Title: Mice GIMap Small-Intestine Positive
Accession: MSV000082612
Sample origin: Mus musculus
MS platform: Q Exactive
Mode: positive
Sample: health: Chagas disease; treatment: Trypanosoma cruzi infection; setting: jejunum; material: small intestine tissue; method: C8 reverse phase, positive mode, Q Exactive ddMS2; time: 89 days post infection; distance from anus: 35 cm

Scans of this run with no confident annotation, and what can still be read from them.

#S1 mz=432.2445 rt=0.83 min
86.0964 999 C5H12N+
110.0713 842 C5H8N3+
84.0808 662 C5H10N+
72.0809 430 C4H10N+
84.0445 379 C4H6NO+
129.1023 314 C6H13N2O+
70.0652 277 C4H8N+
267.1088 183
102.0551 130 C4H8NO2+
156.0767 126 C6H10N3O2+
74.0601 117 C3H8NO+
83.0604 114 C4H7N2+
88.0394 112 C3H6NO2+
87.0554 109 C3H7N2O+
244.0929 106 C9H14N3O5+
432.2415 104 C18H34N5O7+ (precursor)
147.0764 103 C5H11N2O3+
143.1180 101 C7H15N2O+
101.0711 98 C4H9N2O+
242.1499 92 C11H20N3O3+
136.0760 84 C8H10NO+
56.0498 79 C3H6N+
Which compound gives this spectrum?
Ion formula probably C18H34N5O7+.

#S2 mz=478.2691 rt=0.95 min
478.2707 999 C20H40N5O6S+ (precursor)
86.0964 851 C5H12N+
173.1286 750 C8H17N2O2+
84.0808 647 C5H10N+
129.1023 381 C6H13N2O+
104.0529 359 C4H10NS+
56.0498 315 C3H6N+
130.0863 310 C6H12NO2+
147.1128 306 C6H15N2O2+
278.1534 280 C11H24N3O3S+
70.0652 241 C4H8N+
60.0447 240 C2H6NO+
72.0809 170 C4H10N+
201.1237 159 C9H17N2O3+
87.0553 154 C3H7N2O+
128.1070 146 C7H14NO+
61.0109 113 C2H5S+
120.0809 111 C8H10N+
74.0601 108 C3H8NO+
84.0444 104 C4H6NO+
110.0713 79 C5H8N3+
69.0700 54 C5H9+
Best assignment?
C20H40N5O6S+; most likely C20H39N5O6S as [M+H]+. No structure assigned. Class: Polypeptides.
Candidates for C20H39N5O6S [M+H]+, with the chance of each: CCC(C)C(NC(=O)C(N)CO)C(=O)NC(CCSC)C(=O)NC(CCCCN)C(=O)O (in silico) 6% | CSCCC(NC(=O)C(CC(C)C)NC(=O)C(N)CO)C(=O)NC(CCCCN)C(=O)O (in silico) 4% | not listed 90%

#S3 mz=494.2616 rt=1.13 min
84.0808 999 C5H10N+
72.0809 632 C4H10N+
110.0714 612 C5H8N3+
70.0652 554 C4H8N+
129.1023 526 C6H13N2O+
131.0815 487 C5H11N2O2+
159.0766 475 C6H11N2O3+
494.2631 452 C23H36N5O7+ (precursor)
86.0964 444 C5H12N+
120.0808 381 C8H10N+
136.0760 349 C8H10NO+
84.0445 276 C4H6NO+
132.1021 238 C6H14NO2+
74.0603 207 C3H8NO+
290.1722 203
102.0551 197 C4H8NO2+
87.0553 196 C3H7N2O+
60.0447 181 C2H6NO+
188.0713 153 C11H10NO2+
130.0500 152 C5H8NO3+
130.0864 115 C6H12NO2+
56.0499 115 C3H6N+
Best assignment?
C23H36N5O7+; most likely C23H35N5O7 as [M+H]+. No structure assigned. Class: Carboxylic acids and derivatives. This scan alone may not settle the call.
Candidates for C23H35N5O7 [M+H]+, with the chance of each: CC(NC(=O)C(CCC(=O)O)NC(=O)C(N)CCCCN)C(=O)NC(Cc1ccccc1)C(=O)O (in silico) 17% | not listed 83%

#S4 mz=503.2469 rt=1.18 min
86.0965 999 C5H12N+
84.0808 769 C5H10N+
84.0444 648 C4H6NO+
72.0809 600 C4H10N+
70.0652 437 C4H8N+
129.1022 414 C6H13N2O+
102.0551 262 C4H8NO2+
101.0710 200 C4H9N2O+
110.0712 165 C5H8N3+
87.0552 141 C3H7N2O+
143.1179 135 C7H15N2O+
83.0604 130 C4H7N2+
130.0499 126 C5H8NO3+
60.0446 120 C2H6NO+
74.0602 116 C3H8NO+
147.1124 112 C6H15N2O2+
244.0929 108 C9H14N3O5+
115.0501 102 C4H7N2O2+
130.0864 102 C6H12NO2+
129.0654 100 C5H9N2O2+
147.0764 88 C5H11N2O3+
56.0498 80 C3H6N+
Identity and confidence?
Ion formula probably C20H35N6O9+. This ion alone may not settle the call.

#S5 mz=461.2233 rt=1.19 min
86.0965 999 C5H12N+
72.0809 626 C4H10N+
84.0445 474 C4H6NO+
201.0873 330 C8H13N2O4+
102.0550 280 C4H8NO2+
84.0808 275 C5H10N+
243.1340 194 C11H19N2O4+
70.0652 166 C4H8N+
129.1025 142 C6H13N2O+
215.1390 140 C10H19N2O3+
90.0551 132 C3H8NO2+
229.1189 123 C10H17N2O4+
219.0974 115 C8H15N2O5+
201.1236 89 C9H17N2O3+
87.0555 86 C3H7N2O+
60.0447 85 C2H6NO+
130.0501 78 C5H8NO3+
74.0602 76 C3H8NO+
56.0498 73 C3H6N+
233.1121 72
101.0710 71 C4H9N2O+
372.1752 64 C16H26N3O7+ (loss of C3H7NO2)
What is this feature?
C19H33N4O9+; most likely C19H32N4O9 as [M+H]+. No structure assigned.
Candidates for C19H32N4O9 [M+H]+, with the chance of each: CC(C)CC(N)C(=O)NC(CCC(=O)O)C(=O)NC(CCC(=O)O)C(=O)NC(C)C(=O)O (in silico) 15% | not listed 85%

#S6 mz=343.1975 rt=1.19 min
70.0653 999 C4H8N+
86.0965 319 C5H12N+
129.1023 232 C6H13N2O+
72.0809 232 C4H10N+
116.0707 222 C5H10NO2+
84.0808 209 C5H10N+
110.0714 186 C5H8N3+
228.1346 135 C10H18N3O3+
215.1393 117 C10H19N2O3+
228.1064 109
84.0445 95 C4H6NO+
343.2010 81 C15H27N4O5+ (precursor)
187.1077 80 C8H15N2O3+
71.0685 79
227.1031 58 C10H15N2O4+
196.0607 58 C9H10NO4+
326.1698 41 C15H24N3O5+ (loss of NH3)
83.0605 41 C4H7N2+
183.1131 40
56.0499 38
141.1023 37
200.1117 37
Best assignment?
Tentatively Leu-Asn-Pro, CC(C)CC(N)C(=O)NC(CC(N)=O)C(=O)N1CCCC1C(=O)O or a related isomer (C15H26N4O5, [M+H]+).
Candidates for C15H26N4O5 [M+H]+, with the chance of each: Leu-Asn-Pro, CC(C)CC(N)C(=O)NC(CC(N)=O)C(=O)N1CCCC1C(=O)O 38% | Ile-Asn-Pro, CCC(C)C(N)C(=O)NC(CC(N)=O)C(=O)N1CCCC1C(=O)O 7% | not listed 55%

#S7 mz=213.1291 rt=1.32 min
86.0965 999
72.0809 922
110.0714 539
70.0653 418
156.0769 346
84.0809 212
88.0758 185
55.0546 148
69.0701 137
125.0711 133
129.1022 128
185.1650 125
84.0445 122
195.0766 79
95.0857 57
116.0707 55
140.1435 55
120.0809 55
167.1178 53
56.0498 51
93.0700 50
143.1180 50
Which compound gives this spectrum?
By mass alone: 140.1435 C9H18N+, 95.0857 C7H11+, 93.0700 C7H9+, 69.0701 C5H9+, 55.0546 C4H7+.

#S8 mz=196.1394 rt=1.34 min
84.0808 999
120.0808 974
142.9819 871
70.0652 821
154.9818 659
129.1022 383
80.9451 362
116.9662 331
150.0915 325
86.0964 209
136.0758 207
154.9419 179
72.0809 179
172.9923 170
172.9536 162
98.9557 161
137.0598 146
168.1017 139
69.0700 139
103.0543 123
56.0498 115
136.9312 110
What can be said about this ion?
Not annotated.

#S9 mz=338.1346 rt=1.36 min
120.0808 999 C8H10N+
166.0863 503 C9H12NO2+
72.0808 363 C4H10N+
127.0503 350 C5H7N2O2+
86.0964 279 C5H12N+
84.0808 236 C5H10N+
129.1023 197 C6H13N2O+
70.0652 183 C4H8N+
88.0393 154 C3H6NO2+
84.0445 147 C4H6NO+
136.0759 119 C8H10NO+
173.0558 107 C6H9N2O4+
145.0609 84 C5H9N2O3+
101.0711 83 C4H9N2O+
110.0713 79 C5H8N3+
102.0550 54 C4H8NO2+
60.0447 53 C2H6NO+
56.0498 53 C3H6N+
121.0843 49
116.0709 40 C5H10NO2+
70.0288 40 C3H4NO+
182.0814 39
What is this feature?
[M+H]+ of C15H19N3O6; probably Gly-Asp-Phe, NCC(=O)NC(CC(=O)O)C(=O)NC(Cc1ccccc1)C(=O)O or a near isomer. Class: Carboxylic acids and derivatives.
Candidates for C15H19N3O6 [M+H]+, with the chance of each: Gly-Asp-Phe, NCC(=O)NC(CC(=O)O)C(=O)NC(Cc1ccccc1)C(=O)O 73% | not listed 27%

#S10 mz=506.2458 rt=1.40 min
86.0964 999 C5H12N+
72.0808 796 C4H10N+
70.0652 590 C4H8N+
84.0808 587 C5H10N+
129.1023 340 C6H13N2O+
84.0445 328 C4H6NO+
60.0447 267 C2H6NO+
74.0601 246 C3H8NO+
102.0551 196 C4H8NO2+
116.0706 183 C5H10NO2+
201.1235 169 C9H17N2O3+
302.1339 154 C12H20N3O6+
88.0394 148 C3H6NO2+
127.0502 147 C5H7N2O2+
56.0498 142 C3H6N+
143.1182 133 C7H15N2O+
110.0711 128 C5H8N3+
104.0527 119
147.0767 101 C5H11N2O3+
157.0598 94
203.0663 62 C7H11N2O5+
120.0806 60 C8H10N+
What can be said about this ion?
Ion formula probably C20H36N5O10+.

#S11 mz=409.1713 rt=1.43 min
84.0808 999 C5H10N+
120.0808 903 C8H10N+
70.0652 764 C4H8N+
84.0444 535 C4H6NO+
116.0706 315 C5H10NO2+
129.1022 288 C6H13N2O+
72.0808 283 C4H10N+
166.0862 266 C9H12NO2+
86.0964 228 C5H12N+
83.0605 190 C4H7N2+
102.0549 186 C4H8NO2+
110.0713 182 C5H8N3+
391.1585 146
244.0929 130 C9H14N3O5+
56.0497 124 C3H6N+
226.0819 103 C9H12N3O4+
74.0601 99 C3H8NO+
409.1692 97 C18H25N4O7+ (precursor)
88.0394 95 C3H6NO2+
87.0554 92 C3H7N2O+
136.0760 85 C8H10NO+
181.0605 81 C8H9N2O3+
Best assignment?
Tentatively Gln-Asp-Phe, NC(=O)CCC(N)C(=O)NC(CC(=O)O)C(=O)NC(Cc1ccccc1)C(=O)O or a related isomer (C18H24N4O7, [M+H]+). Class: Polypeptides.
Candidates for C18H24N4O7 [M+H]+, with the chance of each: Gln-Asp-Phe, NC(=O)CCC(N)C(=O)NC(CC(=O)O)C(=O)NC(Cc1ccccc1)C(=O)O 69% | not listed 31%

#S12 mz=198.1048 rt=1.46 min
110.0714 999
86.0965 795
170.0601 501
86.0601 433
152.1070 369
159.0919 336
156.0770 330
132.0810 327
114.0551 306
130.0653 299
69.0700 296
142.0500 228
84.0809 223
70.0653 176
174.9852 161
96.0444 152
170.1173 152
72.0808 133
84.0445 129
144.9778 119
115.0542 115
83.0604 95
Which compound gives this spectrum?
By mass alone: 110.0714 C5H8N3+, 86.0965 C5H12N+, 84.0809 C5H10N+, 83.0604 C4H7N2+, 72.0808 C4H10N+, 70.0653 C4H8N+, 69.0700 C5H9+.

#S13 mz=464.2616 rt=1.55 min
70.0652 999 C4H8N+
464.2631 971 C21H34N7O5+ (precursor)
86.0963 192 C5H12N+
88.0870 174 C3H10N3+
169.1086 157 C7H13N4O+
120.0807 155 C8H10N+
112.0870 135 C5H10N3+
84.0809 135 C5H10N+
74.0602 111 C3H8NO+
84.0446 98 C4H6NO+
155.0816 97 C7H11N2O2+
72.0808 95 C4H10N+
127.0867 95 C6H11N2O+
272.1355 84 C10H18N5O4+
166.0863 82 C9H12NO2+
110.0712 78 C5H8N3+
180.0772 75 C8H10N3O2+
154.0977 67 C7H12N3O+
60.0447 66 C2H6NO+
71.0493 63 C4H7O+
129.1024 62 C6H13N2O+
115.0870 61 C5H11N2O+
Identity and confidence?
C21H34N7O5+; most likely C21H33N7O5 as [M+H]+. No structure assigned. Class: Polypeptides.

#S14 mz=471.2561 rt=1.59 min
84.0808 999 C5H10N+
126.0914 914 C7H12NO+
285.1558 547 C12H21N4O4+
70.0652 537 C4H8N+
356.1928 358 C15H26N5O5+
110.0713 234 C5H8N3+
129.1023 188 C6H13N2O+
86.0965 109 C5H12N+
116.0707 108 C5H10NO2+
72.0808 95 C4H10N+
115.0505 85 C4H7N2O2+
84.0444 83 C4H6NO+
132.0769 60 C4H10N3O2+
229.1543 56 C11H21N2O3+
87.0555 54 C3H7N2O+
244.1295 49 C10H18N3O4+
102.0551 43 C4H8NO2+
187.1074 36
56.0498 36
101.0710 35
267.1082 23
328.1976 21
Best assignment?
C20H35N6O7+; most likely C20H34N6O7 as [M+H]+. No structure assigned. Class: Polypeptides.

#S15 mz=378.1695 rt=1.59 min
72.0808 999 C4H10N+
70.0652 609 C4H8N+
152.0567 427
229.1183 381 C10H17N2O4+
86.0965 350 C5H12N+
84.0444 318 C4H6NO+
201.1235 272 C9H17N2O3+
110.0713 271 C5H8N3+
84.0808 257 C5H10N+
102.0550 242 C4H8NO2+
120.0807 158 C8H10N+
150.0583 137 C5H12NO2S+
104.0530 107 C4H10NS+
129.1024 101 C6H13N2O+
55.0546 98 C4H7+
56.0497 96 C3H6N+
116.0708 93 C5H10NO2+
261.0894 91 C10H17N2O4S+
167.0816 78 C8H11N2O2+
217.1343 64 C13H17N2O+
213.0867 64 C9H13N2O4+
60.0446 64 C2H6NO+
What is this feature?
Tentatively Val-Glu-Met, CSCCC(NC(=O)C(CCC(=O)O)NC(=O)C(N)C(C)C)C(=O)O or a related isomer (C15H27N3O6S, [M+H]+). Class: Polypeptides.
Candidates for C15H27N3O6S [M+H]+, with the chance of each: Val-Glu-Met, CSCCC(NC(=O)C(CCC(=O)O)NC(=O)C(N)C(C)C)C(=O)O 47% | not listed 53%

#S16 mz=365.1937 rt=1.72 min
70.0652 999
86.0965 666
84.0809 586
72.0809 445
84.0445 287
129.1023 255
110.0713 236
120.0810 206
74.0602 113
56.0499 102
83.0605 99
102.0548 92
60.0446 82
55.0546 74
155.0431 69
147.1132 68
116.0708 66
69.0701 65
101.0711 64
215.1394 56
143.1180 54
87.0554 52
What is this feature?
By mass alone: 147.1132 C6H15N2O2+, 143.1180 C7H15N2O+, 129.1023 C6H13N2O+, 120.0810 C8H10N+, 116.0708 C5H10NO2+, 110.0713 C5H8N3+, 102.0548 C4H8NO2+, 101.0711 C4H9N2O+, 87.0554 C3H7N2O+, 86.0965 C5H12N+, 84.0809 C5H10N+, 84.0445 C4H6NO+, 83.0605 C4H7N2+, 74.0602 C3H8NO+, 72.0809 C4H10N+, 70.0652 C4H8N+, 69.0701 C5H9+, 60.0446 C2H6NO+, 56.0499 C3H6N+, 55.0546 C4H7+. Formula candidates: C16H25N6O4+, score 0.12.

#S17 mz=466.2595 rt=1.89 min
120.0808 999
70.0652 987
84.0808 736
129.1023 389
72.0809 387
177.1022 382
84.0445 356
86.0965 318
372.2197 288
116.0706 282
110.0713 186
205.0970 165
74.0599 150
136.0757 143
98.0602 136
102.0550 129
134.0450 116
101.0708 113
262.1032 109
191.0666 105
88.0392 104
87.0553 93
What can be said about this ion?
By mass alone: 136.0757 C8H10NO+, 129.1023 C6H13N2O+, 120.0808 C8H10N+, 116.0706 C5H10NO2+, 110.0713 C5H8N3+, 102.0550 C4H8NO2+, 101.0708 C4H9N2O+, 98.0602 C5H8NO+, 88.0392 C3H6NO2+, 87.0553 C3H7N2O+, 86.0965 C5H12N+, 84.0808 C5H10N+, 84.0445 C4H6NO+, 74.0599 C3H8NO+, 72.0809 C4H10N+, 70.0652 C4H8N+.

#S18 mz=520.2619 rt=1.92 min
86.0965 999 C5H12N+
102.0551 753 C4H8NO2+
84.0445 634 C4H6NO+
72.0809 531 C4H10N+
70.0652 410 C4H8N+
141.0661 315 C6H9N2O2+
84.0810 283 C5H10N+
74.0602 278 C3H8NO+
288.1192 216 C11H18N3O6+
60.0448 201 C2H6NO+
56.0498 185 C3H6N+
159.0767 179 C6H11N2O3+
270.1093 163 C11H16N3O5+
129.1023 139 C6H13N2O+
159.0915 133 C10H11N2+
159.1130 130 C7H15N2O2+
88.0396 126 C3H6NO2+
132.1021 119 C6H14NO2+
215.1389 119 C10H19N2O3+
157.0612 109 C6H9N2O3+
187.0715 101 C7H11N2O4+
401.2017 101 C17H29N4O7+
What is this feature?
C21H38N5O10+; most likely C21H37N5O10 as [M+H]+. No structure assigned. This scan alone may not settle the call.
Candidates for C21H37N5O10 [M+H]+, with the chance of each: CC(C)CC(NC(=O)C(CCC(=O)O)NC(=O)C(NC(=O)CN)C(C)O)C(=O)NC(C(=O)O)C(C)O (in silico) 11% | not listed 89%

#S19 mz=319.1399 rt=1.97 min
188.0708 999 C11H10NO2+
130.0652 692 C9H8N+
70.0652 531 C4H8N+
84.0808 506 C5H10N+
146.0601 499 C9H8NO+
302.1137 446 C15H16N3O4+ (loss of NH3)
285.0872 365
86.0965 317 C5H12N+
72.0808 315 C4H10N+
110.0713 291 C5H8N3+
205.0973 269 C11H13N2O2+
159.0916 256 C10H11N2+
93.0700 244 C7H9+
87.0554 212 C3H7N2O+
120.0808 210 C8H10N+
121.1013 189 C9H13+
81.0699 182 C6H9+
67.0544 179 C5H7+
169.0762 179 C11H9N2+
132.0811 178 C9H10N+
170.0601 174 C11H8NO+
319.1392 173 C15H19N4O4+ (precursor)
Which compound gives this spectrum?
[M+H]+ of C15H18N4O4; probably Asn-Trp, NC(=O)CC(N)C(=O)NC(Cc1c[nH]c2ccccc12)C(=O)O or a near isomer. Class: Carboxylic acids and derivatives.
Candidates for C15H18N4O4 [M+H]+, with the chance of each: Asn-Trp, NC(=O)CC(N)C(=O)NC(Cc1c[nH]c2ccccc12)C(=O)O 72% | not listed 28%

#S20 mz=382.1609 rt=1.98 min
120.0808 999 C8H10N+
217.0818 763 C8H13N2O5+
189.0871 527 C7H13N2O4+
84.0445 473 C4H6NO+
70.0652 455 C4H8N+
84.0808 443 C5H10N+
74.0601 434 C3H8NO+
60.0447 366 C2H6NO+
166.0864 339 C9H12NO2+
72.0809 320 C4H10N+
126.0550 315 C6H8NO2+
86.0964 307 C5H12N+
171.0766 267 C7H11N2O3+
102.0550 217 C4H8NO2+
129.1023 192 C6H13N2O+
129.0659 179 C5H9N2O2+
110.0714 178 C5H8N3+
56.0498 177 C3H6N+
136.0757 139 C8H10NO+
206.0449 137 C10H8NO4+
173.1283 132 C8H17N2O2+
87.0553 109 C3H7N2O+
What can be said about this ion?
Tentatively Asp-Thr-Phe, CC(O)C(NC(=O)C(N)CC(=O)O)C(=O)NC(Cc1ccccc1)C(=O)O or a related isomer (C17H23N3O7, [M+H]+).
Candidates for C17H23N3O7 [M+H]+, with the chance of each: Thr-Asp-Phe, CC(O)C(N)C(=O)NC(CC(=O)O)C(=O)NC(Cc1ccccc1)C(=O)O 11% | Asp-Thr-Phe, CC(O)C(NC(=O)C(N)CC(=O)O)C(=O)NC(Cc1ccccc1)C(=O)O 7% | Glu-Ser-Phe, NC(CCC(=O)O)C(=O)NC(CO)C(=O)NC(Cc1ccccc1)C(=O)O 3% | not listed 79%

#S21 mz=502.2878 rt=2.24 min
86.0964 999 C5H12N+
84.0444 215 C4H6NO+
70.0652 214 C4H8N+
242.1500 167 C11H20N3O3+
72.0808 161 C4H10N+
84.0808 127 C5H10N+
243.1340 96 C11H19N2O4+
371.1920 73 C16H27N4O6+
129.1022 73 C6H13N2O+
131.1180 66 C6H15N2O+
132.1020 62 C6H14NO2+
102.0550 61 C4H8NO2+
260.1607 52 C11H22N3O4+
69.0700 48 C5H9+
101.0710 47 C4H9N2O+
83.0604 45 C4H7N2+
197.1286 45 C10H17N2O2+
215.1391 42 C10H19N2O3+
300.1553 42 C13H22N3O5+
225.1232 34
147.0765 30
129.0659 30
Identity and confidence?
Ion formula probably C22H40N5O8+.

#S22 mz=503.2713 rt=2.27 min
86.0964 999 C5H12N+
243.1339 375 C11H19N2O4+
84.0444 254 C4H6NO+
70.0652 218 C4H8N+
72.0808 171 C4H10N+
102.0550 129 C4H8NO2+
215.1391 125 C10H19N2O3+
132.1019 112 C6H14NO2+
197.1285 89 C10H17N2O2+
84.0808 79 C5H10N+
372.1752 74 C16H26N3O7+
261.1440 65 C11H21N2O5+
129.1021 63 C6H13N2O+
110.0713 61 C5H8N3+
120.0808 51 C8H10N+
87.0996 48
69.0700 47 C5H9+
56.0498 36
129.0659 30
141.0658 27
136.0759 25
116.0706 24
Identity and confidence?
C22H39N4O9+; most likely C22H38N4O9 as [M+H]+. No structure assigned.
Candidates for C22H38N4O9 [M+H]+, with the chance of each: CC(C)CC(N)C(=O)NC(CCC(=O)O)C(=O)NC(CCC(=O)O)C(=O)NC(CC(C)C)C(=O)O 13% | not listed 87%
